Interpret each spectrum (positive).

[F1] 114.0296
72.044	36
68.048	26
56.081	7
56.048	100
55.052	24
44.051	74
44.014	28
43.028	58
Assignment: Tentative composition C3H4N3O2+. Some main peaks are unassigned, so the spectrum may be mixed. Retention 886 s.

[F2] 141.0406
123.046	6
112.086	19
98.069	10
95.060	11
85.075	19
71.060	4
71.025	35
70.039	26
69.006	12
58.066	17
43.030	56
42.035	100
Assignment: Formula candidates: C4H5N4O2+ 0.72. If right, neutral C4H4N4O2, [M+H]+. Under C4H5N4O2+: assigned ions: 71.025 C2H3N2O+, 42.035 C2H4N+. Retention 895 s.

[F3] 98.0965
98.095	79	C6H12N+ (precursor)
83.074	19
81.068	31	C6H9+ (NH3 lost)
78.043	10
70.064	55	C4H8N+ (C2H4 lost)
68.051	100	C4H6N+ (C2H6 lost)
58.065	37	C3H8N+ (C3H4 lost)
56.050	12	C3H6N+ (C3H6 lost)
55.028	22
54.044	6
54.031	31
53.038	28	C4H5+ (C2H7N lost)
44.048	52	C2H6N+ (C4H6 lost)
43.029	29
42.033	74	C2H4N+ (C4H8 lost)
Assignment: Likely formula C6H11N ([M+H]+, ion C6H12N+). Retention 885 s.

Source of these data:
Source: Homo sapiens
Acquired on: 6545 Q-TOF LC/MS
Study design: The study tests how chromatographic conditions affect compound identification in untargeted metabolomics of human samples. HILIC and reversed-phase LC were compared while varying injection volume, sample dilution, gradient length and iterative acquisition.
Run details: gradient duration: 120 min; dose: 10 uL injection
Title: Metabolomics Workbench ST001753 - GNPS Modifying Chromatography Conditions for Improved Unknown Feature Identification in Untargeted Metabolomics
